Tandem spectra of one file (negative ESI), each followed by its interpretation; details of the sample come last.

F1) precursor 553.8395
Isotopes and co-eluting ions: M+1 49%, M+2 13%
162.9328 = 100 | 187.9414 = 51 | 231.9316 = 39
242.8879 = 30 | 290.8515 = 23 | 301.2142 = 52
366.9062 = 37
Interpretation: Likely inorganic or metal-containing ion. Estimated probability 0.80. It comes off at 19.3 min. CE 25.

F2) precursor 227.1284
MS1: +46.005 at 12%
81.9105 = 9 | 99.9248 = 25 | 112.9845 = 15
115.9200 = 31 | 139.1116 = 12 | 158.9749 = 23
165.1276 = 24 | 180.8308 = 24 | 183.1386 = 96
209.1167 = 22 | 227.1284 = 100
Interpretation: Tentatively the lipid FA 12:2;O2 (C12H20O4, [M-H]-). It comes off at 19.3 min. CE 25.

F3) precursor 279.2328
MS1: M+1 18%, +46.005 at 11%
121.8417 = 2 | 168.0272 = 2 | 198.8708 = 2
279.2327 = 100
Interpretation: Best ion formula, uncertain: C18H31O2-. May be an in-source fragment. It comes off at 19.3 min. CE 25.

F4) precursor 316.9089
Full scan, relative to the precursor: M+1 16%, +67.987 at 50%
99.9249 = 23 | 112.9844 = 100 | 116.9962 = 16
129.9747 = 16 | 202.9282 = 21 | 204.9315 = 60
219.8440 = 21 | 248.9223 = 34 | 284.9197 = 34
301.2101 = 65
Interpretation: Likely inorganic or metal-containing ion. Estimated probability 0.80. It comes off at 19.3 min. CE 25.

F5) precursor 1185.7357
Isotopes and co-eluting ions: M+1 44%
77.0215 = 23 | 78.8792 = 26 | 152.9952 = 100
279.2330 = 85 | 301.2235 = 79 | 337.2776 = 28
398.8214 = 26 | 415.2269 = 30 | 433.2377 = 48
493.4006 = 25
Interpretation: Best ion formula, uncertain: C63H111O16P2-. A better scan would help confirm this. Estimated probability 0.70. It comes off at 19.3 min. CE 25.
Structure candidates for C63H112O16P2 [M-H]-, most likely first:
  CCCCCC=CCC=CCCCCCCCC(=O)OCC(O)COP(=O)(O)OCC(O)COP(=O)(O)OCC(COC(=O)CCCCCCCC=CCC=CCCCCC)OC(=O)CCCCCCCC=CCC=CCCCCC (27%)
  not listed (73%)
Peaks:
  152.9952 = C3H6O5P-
  279.2330 = C18H31O2-
  415.2269 = C28H31O3-
  433.2377 = C28H33O4-

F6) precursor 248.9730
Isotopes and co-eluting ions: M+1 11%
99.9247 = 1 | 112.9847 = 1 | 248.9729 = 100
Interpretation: Likely inorganic or metal-containing ion. A better scan would help confirm this. Estimated probability 0.78. It comes off at 19.4 min. CE 25.

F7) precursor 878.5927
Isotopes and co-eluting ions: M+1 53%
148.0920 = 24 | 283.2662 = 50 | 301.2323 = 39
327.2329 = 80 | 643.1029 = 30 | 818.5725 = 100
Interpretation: Ion formula C49H85NO10P-; adduct and structure open. A better scan would help confirm this. It comes off at 19.4 min. CE 25.

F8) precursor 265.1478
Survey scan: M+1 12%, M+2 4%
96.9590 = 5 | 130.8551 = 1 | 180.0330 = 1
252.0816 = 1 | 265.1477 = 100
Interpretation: Best ion formula, uncertain: C12H25O4S-. Estimated probability 0.52. It comes off at 19.4 min. CE 25.
Structure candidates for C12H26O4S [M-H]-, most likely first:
  Dodecyl sulfate, CCCCCCCCCCCCOS(=O)(=O)O (30%)
  not listed (70%)
Peaks:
  96.9590 = HO4S-
  265.1477 = precursor

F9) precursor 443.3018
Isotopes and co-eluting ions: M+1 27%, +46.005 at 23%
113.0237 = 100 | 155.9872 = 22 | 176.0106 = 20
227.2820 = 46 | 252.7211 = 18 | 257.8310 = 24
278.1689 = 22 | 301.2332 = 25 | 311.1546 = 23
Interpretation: Best ion formula, uncertain: C24H43O7-. Some main peaks are unassigned, so the spectrum may be mixed. It comes off at 19.4 min. CE 25.

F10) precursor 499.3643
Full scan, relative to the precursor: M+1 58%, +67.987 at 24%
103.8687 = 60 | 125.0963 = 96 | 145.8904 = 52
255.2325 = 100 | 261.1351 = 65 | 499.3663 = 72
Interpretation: Best ion formula, uncertain: C28H51O7-. Estimated probability 0.80. It comes off at 19.4 min. CE 25.
Peaks:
  125.0963 = C8H13O-
  255.2325 = C16H31O2-
  261.1351 = C12H21O6-
  499.3663 = precursor

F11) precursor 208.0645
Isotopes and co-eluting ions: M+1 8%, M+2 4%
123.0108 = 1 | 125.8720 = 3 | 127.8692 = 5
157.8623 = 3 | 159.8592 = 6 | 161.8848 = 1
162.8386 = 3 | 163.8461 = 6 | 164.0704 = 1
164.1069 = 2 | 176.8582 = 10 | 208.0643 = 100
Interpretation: Likely inorganic or metal-containing ion. Estimated probability 0.80. It comes off at 19.4 min. CE 25.

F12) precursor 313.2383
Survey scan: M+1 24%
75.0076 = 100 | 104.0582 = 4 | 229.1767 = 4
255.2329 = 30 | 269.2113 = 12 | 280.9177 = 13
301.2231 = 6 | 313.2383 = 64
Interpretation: Ion C18H33O4-, likely [M-H]- of C18H34O4; structure open. It comes off at 19.4 min. CE 25.

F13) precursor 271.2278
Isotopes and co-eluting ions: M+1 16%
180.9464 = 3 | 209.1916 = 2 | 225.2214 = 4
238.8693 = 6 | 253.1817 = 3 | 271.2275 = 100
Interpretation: Best ion formula, uncertain: C16H31O3-. It comes off at 19.4 min. CE 25.

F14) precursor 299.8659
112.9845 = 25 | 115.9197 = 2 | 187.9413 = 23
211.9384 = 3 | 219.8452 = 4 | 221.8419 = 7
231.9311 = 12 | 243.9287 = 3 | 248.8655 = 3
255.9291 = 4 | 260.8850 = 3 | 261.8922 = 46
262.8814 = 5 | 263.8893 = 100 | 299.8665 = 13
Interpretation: Likely inorganic or metal-containing ion. Estimated probability 0.80. It comes off at 19.4 min. CE 25.

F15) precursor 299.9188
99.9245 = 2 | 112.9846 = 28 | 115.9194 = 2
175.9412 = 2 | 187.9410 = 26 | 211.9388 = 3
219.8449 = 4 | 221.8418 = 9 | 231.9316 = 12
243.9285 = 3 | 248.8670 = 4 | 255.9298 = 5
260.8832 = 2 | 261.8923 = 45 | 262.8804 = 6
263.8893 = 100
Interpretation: Likely inorganic or metal-containing ion. Estimated probability 0.80. The spectrum may be mixed. It comes off at 19.4 min. CE 25.

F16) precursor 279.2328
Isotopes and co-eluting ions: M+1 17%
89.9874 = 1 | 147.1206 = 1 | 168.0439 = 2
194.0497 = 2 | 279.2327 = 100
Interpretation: Best ion formula, uncertain: C18H31O2-. May be an in-source fragment. It comes off at 19.5 min. CE 25.

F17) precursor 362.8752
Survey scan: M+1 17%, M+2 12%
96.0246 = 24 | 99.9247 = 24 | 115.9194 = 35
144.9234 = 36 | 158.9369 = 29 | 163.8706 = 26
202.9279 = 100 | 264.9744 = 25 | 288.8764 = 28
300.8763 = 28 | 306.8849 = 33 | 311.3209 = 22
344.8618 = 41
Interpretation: Likely inorganic or metal-containing ion. Estimated probability 0.65. It comes off at 19.5 min. CE 25.

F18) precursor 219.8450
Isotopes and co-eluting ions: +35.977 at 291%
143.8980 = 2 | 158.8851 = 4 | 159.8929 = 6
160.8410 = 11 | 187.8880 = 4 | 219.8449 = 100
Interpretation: Likely inorganic or metal-containing ion. Estimated probability 0.80. It comes off at 19.5 min. CE 25.

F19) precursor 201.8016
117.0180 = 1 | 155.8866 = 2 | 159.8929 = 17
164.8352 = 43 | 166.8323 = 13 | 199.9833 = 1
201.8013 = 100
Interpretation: Likely inorganic or metal-containing ion. Estimated probability 0.80. It comes off at 19.5 min. CE 25.

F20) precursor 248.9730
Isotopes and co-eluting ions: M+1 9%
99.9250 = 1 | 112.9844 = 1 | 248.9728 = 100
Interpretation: Likely inorganic or metal-containing ion. A better scan would help confirm this. Estimated probability 0.78. It comes off at 19.5 min. CE 25.

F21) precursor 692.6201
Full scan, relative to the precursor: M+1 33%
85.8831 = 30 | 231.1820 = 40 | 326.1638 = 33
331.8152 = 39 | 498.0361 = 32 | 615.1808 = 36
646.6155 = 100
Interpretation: Best ion formula, uncertain: C43H82NO5-. Some main peaks are unassigned, so the spectrum may be mixed. It comes off at 19.5 min. CE 25.

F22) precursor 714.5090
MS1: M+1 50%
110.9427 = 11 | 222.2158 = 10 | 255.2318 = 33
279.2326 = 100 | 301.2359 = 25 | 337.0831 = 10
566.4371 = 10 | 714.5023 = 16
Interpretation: Ion C39H73NO8P-, likely [M-H]- of C39H74NO8P; structure open. Likely class: Glycerophospholipids. Estimated probability 0.95. It comes off at 19.5 min. CE 25.
Peaks:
  255.2318 = C16H31O2-
  279.2326 = C18H31O2-
  714.5023 = precursor

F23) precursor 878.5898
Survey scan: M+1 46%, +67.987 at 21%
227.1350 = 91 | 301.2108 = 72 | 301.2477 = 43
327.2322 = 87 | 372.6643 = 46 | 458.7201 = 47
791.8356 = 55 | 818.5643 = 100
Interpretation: Ion formula C49H85NO10P-; adduct and structure open. A better scan would help confirm this. Some main peaks are unassigned, so the spectrum may be mixed. It comes off at 19.5 min. CE 25.

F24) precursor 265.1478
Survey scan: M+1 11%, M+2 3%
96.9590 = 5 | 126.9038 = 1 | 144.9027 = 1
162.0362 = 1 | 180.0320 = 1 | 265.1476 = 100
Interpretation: Best ion formula, uncertain: C12H25O4S-. It comes off at 19.5 min. CE 25.

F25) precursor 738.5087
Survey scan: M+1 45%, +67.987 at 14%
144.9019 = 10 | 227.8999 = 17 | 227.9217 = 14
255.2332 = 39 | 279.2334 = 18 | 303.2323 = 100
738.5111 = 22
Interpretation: Ion C41H73NO8P-, likely [M-H]- of C41H74NO8P; structure open. Likely class: Glycerophospholipids. Estimated probability 0.98. It comes off at 19.5 min. CE 25.
Peaks:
  255.2332 = C16H31O2-
  279.2334 = C18H31O2-
  303.2323 = C20H31O2-
  738.5111 = precursor

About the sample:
Organism: Mus musculus
MS platform: Thermo Q Exactive Plus Orbitrap
Preparation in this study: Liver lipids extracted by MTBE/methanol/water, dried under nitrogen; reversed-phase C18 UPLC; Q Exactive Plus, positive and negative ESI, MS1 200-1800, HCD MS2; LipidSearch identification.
Genotype: wild type
Treatment: 24 h fasting, no NAC
Material: liver
Method: negative mode, reversed phase C18
Sample: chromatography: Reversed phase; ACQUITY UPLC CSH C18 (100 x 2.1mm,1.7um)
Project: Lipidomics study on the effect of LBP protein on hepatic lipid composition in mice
